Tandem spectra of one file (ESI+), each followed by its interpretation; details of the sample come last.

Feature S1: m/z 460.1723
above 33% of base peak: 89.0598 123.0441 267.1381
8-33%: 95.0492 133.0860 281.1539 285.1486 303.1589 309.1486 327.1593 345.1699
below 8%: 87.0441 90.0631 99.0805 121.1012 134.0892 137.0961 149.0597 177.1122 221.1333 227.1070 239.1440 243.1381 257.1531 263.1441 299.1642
Low-mass fragments fit 137.0961 C9H13O+, 133.0860 C6H13O3+, 123.0441 C7H7O2+, 121.1012 C9H13+, 99.0805 C6H11O+, 95.0492 C6H7O+, 89.0598 C4H9O2+, 87.0441 C4H7O2+. Often a marker: 133.0860 (polyethylene glycol unit), 89.0598 (polyethylene glycol unit); isomers are possible. Observed at 366 s.

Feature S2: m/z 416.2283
above 33% of base peak: 179.0704 [C10H11O3+] 197.0809 [C10H13O4+]
8-33%: 135.0805 [C9H11O+] 137.0598 [C8H9O2+] 147.1169 [C11H15+] 151.0755 [C9H11O2+] 207.1380 [C13H19O2+] 235.1328 [C14H19O3+ (loss of C6H15NO5)] 253.1435 [C14H21O4+ (loss of C6H13NO4)]
below 8%: 81.0701 [C6H9+] 93.0701 [C7H9+] 95.0493 [C6H7O+] 95.0856 [C7H11+] 101.0599 [C5H9O2+] 105.0700 [C8H9+] 107.0856 [C8H11+] 109.0649 [C7H9O+] 109.1012 [C8H13+] 111.0441 [C6H7O2+] 119.0855 [C9H11+] 121.1012 [C9H13+] 123.0804 [C8H11O+] 133.1012 [C10H13+] 147.0805 [C10H11O+] 149.0963 [C10H13O+] 189.1275 [C13H17O+]
Ion C20H34NO8+, likely [M+NH4]+ of C20H30O8; structure open. A better scan would help confirm this. Confidence 0.92. Observed at 471 s.

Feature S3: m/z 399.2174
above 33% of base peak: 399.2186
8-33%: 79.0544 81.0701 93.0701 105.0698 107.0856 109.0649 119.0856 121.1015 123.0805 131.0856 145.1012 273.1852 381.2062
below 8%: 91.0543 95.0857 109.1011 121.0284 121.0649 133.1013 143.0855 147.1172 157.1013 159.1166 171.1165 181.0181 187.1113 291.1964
Neutral losses: H2O to 381.2062. Formula candidates: C24H31O5+, score 0.89. Assuming C24H31O5+: main product ions: 381.2062 C24H29O4+, 291.1964 C18H27O3+, 273.1852 C18H25O2+, 187.1113 C13H15O+, 171.1165 C13H15+, 159.1166 C12H15+, 157.1013 C12H13+, 147.1172 C11H15+, 145.1012 C11H13+, 143.0855 C11H11+, 133.1013 C10H13+, 131.0856 C10H11+, 123.0805 C8H11O+, 121.1015 C9H13+, 121.0649 C8H9O+, 121.0284 C7H5O2+, 119.0856 C9H11+, 109.1011 C8H13+, 109.0649 C7H9O+, 107.0856 C8H11+, 105.0698 C8H9+, 95.0857 C7H11+, 93.0701 C7H9+, 91.0543 C7H7+, 81.0701 C6H9+, 79.0544 C6H7+. Observed at 514 s.

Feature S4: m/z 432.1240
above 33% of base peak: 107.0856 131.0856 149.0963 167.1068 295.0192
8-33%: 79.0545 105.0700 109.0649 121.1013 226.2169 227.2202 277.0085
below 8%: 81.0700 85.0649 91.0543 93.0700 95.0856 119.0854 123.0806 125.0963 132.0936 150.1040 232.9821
Low-mass fragments fit 167.1068 C10H15O2+, 149.0963 C10H13O+, 131.0856 C10H11+, 121.1013 C9H13+, 109.0649 C7H9O+, 107.0856 C8H11+, 105.0700 C8H9+, 93.0700 C7H9+, 91.0543 C7H7+, 85.0649 C5H9O+, 81.0700 C6H9+, 79.0545 C6H7+. Observed at 552 s.

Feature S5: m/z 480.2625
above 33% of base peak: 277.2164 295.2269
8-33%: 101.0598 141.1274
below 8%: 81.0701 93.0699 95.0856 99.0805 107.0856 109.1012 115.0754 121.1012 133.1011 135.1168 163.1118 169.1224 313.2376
Low-mass fragments fit 169.1224 C10H17O2+, 141.1274 C9H17O+, 135.1168 C10H15+, 107.0856 C8H11+, 101.0598 C5H9O2+, 99.0805 C6H11O+, 95.0856 C7H11+, 81.0701 C6H9+. Formula candidates: C22H42NO8S+, score 0.37. Observed at 555 s.

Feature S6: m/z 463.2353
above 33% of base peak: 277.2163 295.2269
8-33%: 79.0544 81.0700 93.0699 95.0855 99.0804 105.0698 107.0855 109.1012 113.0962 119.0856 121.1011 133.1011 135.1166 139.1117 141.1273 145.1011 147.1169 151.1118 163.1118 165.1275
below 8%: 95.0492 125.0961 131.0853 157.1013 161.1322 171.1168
Low-mass fragments fit 171.1168 C13H15+, 165.1275 C11H17O+, 163.1118 C11H15O+, 161.1322 C12H17+, 157.1013 C12H13+, 151.1118 C10H15O+, 147.1169 C11H15+, 145.1011 C11H13+, 141.1273 C9H17O+, 139.1117 C9H15O+, 135.1166 C10H15+, 133.1011 C10H13+, 131.0853 C10H11+, 125.0961 C8H13O+, 121.1011 C9H13+, 119.0856 C9H11+, 113.0962 C7H13O+, 109.1012 C8H13+, 107.0855 C8H11+, 105.0698 C8H9+, 99.0804 C6H11O+, 95.0855 C7H11+, 95.0492 C6H7O+, 93.0699 C7H9+, 81.0700 C6H9+, 79.0544 C6H7+. Observed at 560 s.

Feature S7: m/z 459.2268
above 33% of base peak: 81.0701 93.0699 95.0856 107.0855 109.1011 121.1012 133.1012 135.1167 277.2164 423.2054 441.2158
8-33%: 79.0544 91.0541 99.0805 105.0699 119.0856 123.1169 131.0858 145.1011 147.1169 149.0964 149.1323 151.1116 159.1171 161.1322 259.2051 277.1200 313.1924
Neutral losses: H2O to 441.2158, 2 H2O to 423.2054. Formula candidates: C19H41O8P2+, score 0.66; C24H37NaO5P+, score 0.08. Top candidate: [M+H]+ of C19H40O8P2. Assuming C19H41O8P2+: assigned ions: 441.2158 C19H39O7P2+, 423.2054 C19H37O6P2+, 313.1924 C17H30O3P+, 277.2164 C18H29O2+, 277.1200 C12H22O5P+, 259.2051 C18H27O+, 161.1322 C12H17+, 159.1171 C12H15+, 151.1116 C10H15O+, 149.1323 C11H17+, 149.0964 C10H13O+, 147.1169 C11H15+, 145.1011 C11H13+, 135.1167 C10H15+, 133.1012 C10H13+, 131.0858 C10H11+, 123.1169 C9H15+, 121.1012 C9H13+, 119.0856 C9H11+, 109.1011 C8H13+, 107.0855 C8H11+, 105.0699 C8H9+, 99.0805 C6H11O+, 95.0856 C7H11+, 93.0699 C7H9+, 91.0541 C7H7+, 81.0701 C6H9+, 79.0544 C6H7+. Observed at 579 s.

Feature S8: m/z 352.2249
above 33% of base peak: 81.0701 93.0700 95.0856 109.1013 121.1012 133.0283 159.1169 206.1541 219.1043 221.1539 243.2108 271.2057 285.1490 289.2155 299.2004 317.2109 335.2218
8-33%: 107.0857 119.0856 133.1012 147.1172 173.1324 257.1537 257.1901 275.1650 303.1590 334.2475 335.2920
Low-mass fragments fit 173.1324 C13H17+, 159.1169 C12H15+, 147.1172 C11H15+, 133.1012 C10H13+, 121.1012 C9H13+, 119.0856 C9H11+, 109.1013 C8H13+, 107.0857 C8H11+, 95.0856 C7H11+, 93.0700 C7H9+, 81.0701 C6H9+. Formula candidates: C16H35NO5P+, score 0.27. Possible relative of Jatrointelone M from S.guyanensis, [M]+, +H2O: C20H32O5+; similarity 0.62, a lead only. Observed at 599 s.

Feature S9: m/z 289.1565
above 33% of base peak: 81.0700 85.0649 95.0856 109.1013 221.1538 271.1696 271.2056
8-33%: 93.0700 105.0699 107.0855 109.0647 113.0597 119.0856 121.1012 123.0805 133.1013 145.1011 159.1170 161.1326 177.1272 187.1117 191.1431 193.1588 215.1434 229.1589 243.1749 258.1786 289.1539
Low-mass fragments fit 161.1326 C12H17+, 159.1170 C12H15+, 145.1011 C11H13+, 133.1013 C10H13+, 123.0805 C8H11O+, 121.1012 C9H13+, 119.0856 C9H11+, 113.0597 C6H9O2+, 109.1013 C8H13+, 109.0647 C7H9O+, 107.0855 C8H11+, 105.0699 C8H9+, 95.0856 C7H11+, 93.0700 C7H9+, 85.0649 C5H9O+, 81.0700 C6H9+. Observed at 601 s.

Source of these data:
Source given for the study: environmental samples
Mass spectrometer: Q Exactive
Study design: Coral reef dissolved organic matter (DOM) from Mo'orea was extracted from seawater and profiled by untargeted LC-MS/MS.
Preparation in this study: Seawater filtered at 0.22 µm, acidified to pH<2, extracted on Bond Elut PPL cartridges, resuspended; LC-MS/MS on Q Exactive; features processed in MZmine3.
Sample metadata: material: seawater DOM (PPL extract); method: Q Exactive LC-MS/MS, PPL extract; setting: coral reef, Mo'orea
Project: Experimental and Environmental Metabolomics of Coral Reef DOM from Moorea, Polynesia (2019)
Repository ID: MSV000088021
